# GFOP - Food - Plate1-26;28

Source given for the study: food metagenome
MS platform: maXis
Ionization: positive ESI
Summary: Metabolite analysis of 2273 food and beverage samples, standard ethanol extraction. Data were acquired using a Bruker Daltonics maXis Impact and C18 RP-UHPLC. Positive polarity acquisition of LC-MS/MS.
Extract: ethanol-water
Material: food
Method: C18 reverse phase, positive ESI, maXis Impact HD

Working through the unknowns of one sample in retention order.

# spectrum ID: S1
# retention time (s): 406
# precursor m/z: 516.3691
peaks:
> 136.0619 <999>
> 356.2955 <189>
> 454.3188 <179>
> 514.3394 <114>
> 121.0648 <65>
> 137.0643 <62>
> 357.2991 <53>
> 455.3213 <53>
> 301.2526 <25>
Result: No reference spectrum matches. No formula scored well. Small ions: 136.0619 C5H6N5+, 121.0648 C8H9O+. Possible markers: 136.0619 (protonated adenine).

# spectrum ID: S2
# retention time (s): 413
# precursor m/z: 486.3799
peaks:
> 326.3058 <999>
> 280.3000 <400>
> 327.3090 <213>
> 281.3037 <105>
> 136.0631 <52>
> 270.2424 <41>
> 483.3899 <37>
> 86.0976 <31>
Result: Tentative composition C27H52NO6+.
Assigned peaks: 326.3058 C20H40NO2+; 280.3000 C19H38N+; 270.2424 C16H32NO2+

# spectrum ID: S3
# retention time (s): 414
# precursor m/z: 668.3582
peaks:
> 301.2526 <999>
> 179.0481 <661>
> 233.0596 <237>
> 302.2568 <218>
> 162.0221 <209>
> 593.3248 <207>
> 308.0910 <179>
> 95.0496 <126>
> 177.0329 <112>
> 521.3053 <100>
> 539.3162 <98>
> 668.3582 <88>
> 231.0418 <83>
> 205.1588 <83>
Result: Tentative composition C33H54N3O9S+.
Assigned peaks: 668.3582 precursor; 593.3248 C31H49N2O7S+ loss of C2H5NO2; 539.3162 C28H47N2O6S+; 521.3053 C28H45N2O5S+; 308.0910 C10H18N3O6S+; 301.2526 C21H33O+; 205.1588 C14H21O+; 162.0221 C5H8NO3S+; 95.0496 C6H7O+

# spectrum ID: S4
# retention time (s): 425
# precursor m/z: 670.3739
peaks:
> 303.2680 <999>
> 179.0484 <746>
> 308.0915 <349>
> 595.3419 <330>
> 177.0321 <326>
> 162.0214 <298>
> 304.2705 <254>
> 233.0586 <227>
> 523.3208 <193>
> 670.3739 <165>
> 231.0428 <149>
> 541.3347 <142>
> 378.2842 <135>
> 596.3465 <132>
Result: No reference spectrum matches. No formula scored well. Losses from the precursor: C2H5NO2 to 595.3419.

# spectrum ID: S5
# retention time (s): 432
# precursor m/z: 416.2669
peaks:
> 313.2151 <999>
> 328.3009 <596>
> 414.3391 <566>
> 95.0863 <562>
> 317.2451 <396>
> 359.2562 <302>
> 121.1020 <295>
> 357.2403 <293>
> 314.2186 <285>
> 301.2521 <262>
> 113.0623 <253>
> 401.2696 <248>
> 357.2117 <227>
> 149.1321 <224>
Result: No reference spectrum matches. No formula scored well. Small ions: 149.1321 C11H17+, 121.1020 C9H13+, 95.0863 C7H11+.

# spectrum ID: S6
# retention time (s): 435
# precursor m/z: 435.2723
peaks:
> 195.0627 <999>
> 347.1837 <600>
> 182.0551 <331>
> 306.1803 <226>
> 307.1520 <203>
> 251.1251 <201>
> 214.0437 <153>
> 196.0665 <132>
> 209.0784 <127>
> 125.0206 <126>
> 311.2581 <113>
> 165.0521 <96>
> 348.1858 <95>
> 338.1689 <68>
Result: Tentative composition C23H40NaO6+. A better scan would help confirm this.
Assigned peaks: 347.1837 C18H28NaO5+ loss of C5H12O; 311.2581 C19H35O3+; 307.1520 C15H24NaO5+; 251.1251 C12H20NaO4+; 209.0784 C9H14NaO4+; 195.0627 C8H12NaO4+; 165.0521 C7H10NaO3+; 125.0206 C4H6NaO3+

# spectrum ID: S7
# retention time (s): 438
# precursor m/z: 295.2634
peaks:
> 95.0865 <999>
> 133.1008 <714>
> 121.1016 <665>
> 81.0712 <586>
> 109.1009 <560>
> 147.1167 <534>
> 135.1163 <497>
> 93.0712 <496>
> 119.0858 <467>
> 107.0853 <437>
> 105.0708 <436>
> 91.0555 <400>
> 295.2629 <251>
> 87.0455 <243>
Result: Tentative composition C19H35O2+. The call may need more than this one scan.
Assigned peaks: 295.2629 precursor; 147.1167 C11H15+; 135.1163 C10H15+; 133.1008 C10H13+; 121.1016 C9H13+; 119.0858 C9H11+; 109.1009 C8H13+; 107.0853 C8H11+; 105.0708 C8H9+; 95.0865 C7H11+

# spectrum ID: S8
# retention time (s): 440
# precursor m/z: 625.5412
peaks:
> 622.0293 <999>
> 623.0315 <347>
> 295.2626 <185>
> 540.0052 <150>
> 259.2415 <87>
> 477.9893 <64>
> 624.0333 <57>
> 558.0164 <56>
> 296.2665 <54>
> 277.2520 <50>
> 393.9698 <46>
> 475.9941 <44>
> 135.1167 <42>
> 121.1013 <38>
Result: Ion formula C38H73O6+; adduct and structure open. A better scan would help confirm this. Some main peaks are unassigned, so the spectrum may be mixed.

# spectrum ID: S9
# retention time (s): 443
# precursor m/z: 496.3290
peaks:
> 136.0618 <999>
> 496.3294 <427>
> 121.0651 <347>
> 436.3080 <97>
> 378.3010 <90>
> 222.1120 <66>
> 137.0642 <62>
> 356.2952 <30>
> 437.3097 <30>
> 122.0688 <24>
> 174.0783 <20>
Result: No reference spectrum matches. No formula scored well. Small ions: 136.0618 C5H6N5+, 121.0651 C8H9O+. Possible markers: 136.0618 (protonated adenine).

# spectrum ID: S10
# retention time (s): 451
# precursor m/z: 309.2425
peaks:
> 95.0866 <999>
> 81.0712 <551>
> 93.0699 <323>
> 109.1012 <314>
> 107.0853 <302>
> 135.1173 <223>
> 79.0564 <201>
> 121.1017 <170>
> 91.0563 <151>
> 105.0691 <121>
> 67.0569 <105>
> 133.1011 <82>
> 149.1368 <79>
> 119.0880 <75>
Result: Ion formula C19H33O3+; adduct and structure open. A better scan would help confirm this.
Assigned peaks: 135.1173 C10H15+; 133.1011 C10H13+; 121.1017 C9H13+; 109.1012 C8H13+; 107.0853 C8H11+; 95.0866 C7H11+; 93.0699 C7H9+

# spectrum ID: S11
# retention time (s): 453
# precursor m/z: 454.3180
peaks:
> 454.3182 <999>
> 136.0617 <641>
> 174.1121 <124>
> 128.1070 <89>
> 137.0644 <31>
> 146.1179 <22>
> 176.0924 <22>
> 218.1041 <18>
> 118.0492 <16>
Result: Tentative composition C25H44NO6+. A better scan would help confirm this.
Assigned peaks: 454.3182 precursor; 174.1121 C8H16NO3+; 136.0617 C4H10NO4+; 128.1070 C7H14NO+

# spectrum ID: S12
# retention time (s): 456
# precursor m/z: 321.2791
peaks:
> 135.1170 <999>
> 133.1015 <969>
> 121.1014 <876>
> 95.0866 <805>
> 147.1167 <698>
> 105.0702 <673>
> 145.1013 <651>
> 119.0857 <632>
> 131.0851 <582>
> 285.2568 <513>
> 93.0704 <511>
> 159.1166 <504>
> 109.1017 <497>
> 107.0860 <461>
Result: Ion C21H37O2+, likely [M+H]+ of C21H36O2; structure open.
Possible structures for C21H36O2 [M+H]+ (probability): pregnanediol, CC(O)C1CCC2C3CCC4CC(O)CCC4(C)C3CCC12C, p=0.28; bolasterone m, CC1CC2CC(O)CCC2(C)C2CCC3(C)C(CCC3(C)O)C12, p=0.05; none of these, p=0.67
Assigned peaks: 159.1166 C12H15+; 147.1167 C11H15+; 145.1013 C11H13+; 135.1170 C10H15+; 133.1015 C10H13+; 131.0851 C10H11+; 121.1014 C9H13+; 119.0857 C9H11+; 109.1017 C8H13+; 107.0860 C8H11+; 105.0702 C8H9+; 95.0866 C7H11+; 93.0704 C7H9+

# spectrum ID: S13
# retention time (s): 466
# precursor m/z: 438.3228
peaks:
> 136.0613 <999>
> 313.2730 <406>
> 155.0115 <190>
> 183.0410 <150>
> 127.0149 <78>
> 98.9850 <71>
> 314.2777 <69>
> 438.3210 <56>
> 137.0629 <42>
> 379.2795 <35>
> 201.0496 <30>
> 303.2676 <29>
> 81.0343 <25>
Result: Tentative composition C26H40N5O+.
Possible structures for C26H39N5O [M+H]+ (probability): Asmarine G, C=C1CCCC2C1(C)CCC(C)C2(C)CCC1(C)CCn2cnc3ncnc(c32)N1OC, p=0.38; CONc1ncnc2ncn(CC=C(C)CCC=C(C)CCC=C(C)CCC=C(C)C)c12, p=0.13; none of these, p=0.49
Assigned peaks: 438.3210 precursor; 136.0613 C5H6N5+

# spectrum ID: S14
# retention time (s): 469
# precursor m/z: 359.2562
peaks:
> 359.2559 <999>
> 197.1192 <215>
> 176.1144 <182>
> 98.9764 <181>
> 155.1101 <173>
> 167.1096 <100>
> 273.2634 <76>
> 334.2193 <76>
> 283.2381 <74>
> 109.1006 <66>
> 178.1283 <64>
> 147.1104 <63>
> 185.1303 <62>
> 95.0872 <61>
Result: Ion formula C21H36NaO3+; adduct and structure open. Another ion of the same compound would help confirm this.

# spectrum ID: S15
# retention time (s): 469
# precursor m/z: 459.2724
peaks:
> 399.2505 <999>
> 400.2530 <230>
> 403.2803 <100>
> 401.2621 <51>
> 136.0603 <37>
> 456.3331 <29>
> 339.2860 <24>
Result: Ion C25H40NaO6+, likely [M+Na]+ of C25H40O6; structure open.
Assigned peaks: 399.2505 C23H36NaO4+ loss of C2H4O2

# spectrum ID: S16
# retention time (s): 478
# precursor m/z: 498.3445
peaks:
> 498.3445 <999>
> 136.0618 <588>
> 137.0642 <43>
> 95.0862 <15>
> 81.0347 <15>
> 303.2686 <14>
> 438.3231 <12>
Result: Tentative composition C28H44N5O3+.
Assigned peaks: 498.3445 precursor; 136.0618 C5H6N5+

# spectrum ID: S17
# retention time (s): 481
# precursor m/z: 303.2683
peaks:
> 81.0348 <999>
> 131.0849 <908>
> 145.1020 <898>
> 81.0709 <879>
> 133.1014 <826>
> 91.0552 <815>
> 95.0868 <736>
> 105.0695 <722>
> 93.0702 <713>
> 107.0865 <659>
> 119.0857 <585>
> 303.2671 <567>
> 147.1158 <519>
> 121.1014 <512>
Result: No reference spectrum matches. No formula scored well. Small ions: 145.1020 C11H13+, 133.1014 C10H13+, 121.1014 C9H13+, 119.0857 C9H11+, 105.0695 C8H9+, 93.0702 C7H9+.

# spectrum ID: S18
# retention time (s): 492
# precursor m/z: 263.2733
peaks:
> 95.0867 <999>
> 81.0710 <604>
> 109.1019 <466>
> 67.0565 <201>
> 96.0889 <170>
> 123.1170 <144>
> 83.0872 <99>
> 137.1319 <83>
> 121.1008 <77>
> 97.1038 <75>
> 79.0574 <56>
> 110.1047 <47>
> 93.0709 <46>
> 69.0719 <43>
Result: Tentative composition C19H35+. Another ion of the same compound would help confirm this.
Assigned peaks: 137.1319 C10H17+; 123.1170 C9H15+; 121.1008 C9H13+; 109.1019 C8H13+; 95.0867 C7H11+; 93.0709 C7H9+; 81.0710 C6H9+

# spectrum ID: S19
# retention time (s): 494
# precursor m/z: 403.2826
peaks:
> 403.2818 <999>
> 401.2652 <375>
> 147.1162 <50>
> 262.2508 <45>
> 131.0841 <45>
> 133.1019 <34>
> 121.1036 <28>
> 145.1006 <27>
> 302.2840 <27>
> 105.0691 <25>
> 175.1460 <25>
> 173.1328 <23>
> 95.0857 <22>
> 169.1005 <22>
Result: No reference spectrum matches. No formula scored well. Small ions: 173.1328 C13H17+, 133.1019 C10H13+, 95.0857 C7H11+.

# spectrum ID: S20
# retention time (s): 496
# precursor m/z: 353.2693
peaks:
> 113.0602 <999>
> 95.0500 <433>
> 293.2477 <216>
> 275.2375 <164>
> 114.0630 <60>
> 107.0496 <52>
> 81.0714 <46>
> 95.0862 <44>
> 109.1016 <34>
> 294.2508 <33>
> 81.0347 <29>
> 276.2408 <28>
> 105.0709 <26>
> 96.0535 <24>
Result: [M+H]+ of C21H36O4; a weak lead is Persenone C, CCC=CCCCCCCCCCC=CC(=O)CC(O)COC(C)=O or something close to it.
Possible structures for C21H36O4 [M+H]+ (probability): Persenone C, CCC=CCCCCCCCCCC=CC(=O)CC(O)COC(C)=O, p=0.58; none of these, p=0.42
Assigned peaks: 293.2477 C19H33O2+ loss of C2H4O2; 275.2375 C19H31O+ loss of C2H6O3; 113.0602 C6H9O2+; 107.0496 C7H7O+; 95.0862 C7H11+; 95.0500 C6H7O+

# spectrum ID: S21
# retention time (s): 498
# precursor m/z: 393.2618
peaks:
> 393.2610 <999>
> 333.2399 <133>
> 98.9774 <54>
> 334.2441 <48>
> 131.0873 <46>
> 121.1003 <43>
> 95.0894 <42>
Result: Tentative composition C21H38NaO5+.

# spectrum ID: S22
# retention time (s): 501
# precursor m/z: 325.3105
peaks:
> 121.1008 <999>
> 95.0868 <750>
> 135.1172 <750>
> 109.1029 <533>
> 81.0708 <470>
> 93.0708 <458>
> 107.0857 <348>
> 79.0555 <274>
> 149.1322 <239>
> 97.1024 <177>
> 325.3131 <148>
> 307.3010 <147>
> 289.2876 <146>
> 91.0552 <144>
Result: A weak lead: FA 21:1, C21H40O2, [M+H]+.
Assigned peaks: 325.3131 precursor; 307.3010 C21H39O+ loss of H2O; 149.1322 C11H17+; 135.1172 C10H15+; 121.1008 C9H13+; 107.0857 C8H11+; 97.1024 C7H13+; 93.0708 C7H9+; 91.0552 C7H7+; 81.0708 C6H9+

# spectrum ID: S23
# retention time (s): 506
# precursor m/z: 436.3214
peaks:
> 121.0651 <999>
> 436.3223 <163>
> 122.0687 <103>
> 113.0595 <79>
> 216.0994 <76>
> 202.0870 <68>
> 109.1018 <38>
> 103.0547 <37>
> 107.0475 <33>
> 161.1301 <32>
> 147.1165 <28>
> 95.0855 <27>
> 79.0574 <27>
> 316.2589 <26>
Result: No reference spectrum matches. Tentative formulas, best first: C29H42NO2+ (60% of fragment height). If right, neutral C29H41NO2, [M+H]+. If C29H42NO2+: peaks explained: 202.0870 C12H12NO2+, 121.0651 C8H9O+, 113.0595 C6H9O2+.

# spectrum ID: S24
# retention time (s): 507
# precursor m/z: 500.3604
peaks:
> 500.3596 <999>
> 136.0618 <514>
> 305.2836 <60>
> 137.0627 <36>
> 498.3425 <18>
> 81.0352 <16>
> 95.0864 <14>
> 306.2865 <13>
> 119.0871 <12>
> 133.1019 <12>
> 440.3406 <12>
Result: Tentative composition C28H46N5O3+.
Possible structures for C28H45N5O3 [M+H]+ (probability): CCCCCCCCC=CCCCCCCCC(=O)Nc1ncnc2c1ncn2C1CCC(CO)O1, p=0.16; none of these, p=0.84
Assigned peaks: 500.3596 precursor; 305.2836 C21H37O+; 136.0618 C5H6N5+

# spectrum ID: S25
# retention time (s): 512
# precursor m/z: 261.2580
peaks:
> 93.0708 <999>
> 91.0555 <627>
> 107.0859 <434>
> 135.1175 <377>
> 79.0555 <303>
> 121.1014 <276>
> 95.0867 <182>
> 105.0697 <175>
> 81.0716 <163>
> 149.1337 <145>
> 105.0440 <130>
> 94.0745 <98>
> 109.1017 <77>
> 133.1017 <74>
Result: Ion formula C19H33+; adduct and structure open. A better scan would help confirm this.
Assigned peaks: 149.1337 C11H17+; 135.1175 C10H15+; 133.1017 C10H13+; 121.1014 C9H13+; 109.1017 C8H13+; 107.0859 C8H11+; 105.0697 C8H9+; 95.0867 C7H11+; 93.0708 C7H9+

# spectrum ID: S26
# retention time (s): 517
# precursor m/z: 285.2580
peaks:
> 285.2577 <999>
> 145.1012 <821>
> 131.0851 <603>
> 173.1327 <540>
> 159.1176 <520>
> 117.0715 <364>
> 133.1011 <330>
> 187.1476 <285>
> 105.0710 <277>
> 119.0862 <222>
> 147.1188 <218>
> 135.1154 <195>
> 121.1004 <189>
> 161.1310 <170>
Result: Ion formula C21H33+; adduct and structure open. A better scan would help confirm this.
Assigned peaks: 285.2577 precursor; 187.1476 C14H19+ loss of C7H14; 173.1327 C13H17+; 159.1176 C12H15+; 145.1012 C11H13+; 133.1011 C10H13+; 131.0851 C10H11+; 119.0862 C9H11+; 105.0710 C8H9+

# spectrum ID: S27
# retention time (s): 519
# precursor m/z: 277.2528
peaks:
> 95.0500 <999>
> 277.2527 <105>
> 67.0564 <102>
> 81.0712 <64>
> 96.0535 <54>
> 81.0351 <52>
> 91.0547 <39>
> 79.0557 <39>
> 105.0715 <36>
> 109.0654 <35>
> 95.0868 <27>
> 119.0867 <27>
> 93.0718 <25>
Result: Tentative composition C19H33O+. The call may need more than this one scan.
Assigned peaks: 277.2527 precursor; 95.0500 C6H7O+

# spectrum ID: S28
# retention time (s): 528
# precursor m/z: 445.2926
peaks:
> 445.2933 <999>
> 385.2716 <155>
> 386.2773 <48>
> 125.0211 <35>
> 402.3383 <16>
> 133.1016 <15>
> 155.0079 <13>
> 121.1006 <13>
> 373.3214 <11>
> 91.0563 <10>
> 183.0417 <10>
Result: Ion C25H42NaO5+, likely [M+Na]+ of C25H42O5; structure open.
Assigned peaks: 445.2933 precursor; 385.2716 C23H38NaO3+ loss of C2H4O2; 133.1016 C10H13+; 125.0211 C4H6NaO3+; 121.1006 C9H13+

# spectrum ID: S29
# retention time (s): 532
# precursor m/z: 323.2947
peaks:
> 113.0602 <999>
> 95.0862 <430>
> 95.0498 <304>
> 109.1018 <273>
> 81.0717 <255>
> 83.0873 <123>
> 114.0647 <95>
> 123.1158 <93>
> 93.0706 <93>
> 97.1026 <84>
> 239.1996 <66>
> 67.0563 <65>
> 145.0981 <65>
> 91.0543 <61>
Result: Ion C21H39O2+, likely [M+H]+ of C21H38O2; structure open.
Possible structures for C21H38O2 [M+H]+ (probability): pentadecyl (2E,4E)-hexa-2,4-dienoate, CC=CC=CC(=O)OCCCCCCCCCCCCCCC, p=0.18; none of these, p=0.82
Assigned peaks: 113.0602 C6H9O2+; 109.1018 C8H13+; 95.0862 C7H11+; 95.0498 C6H7O+; 93.0706 C7H9+; 91.0543 C7H7+
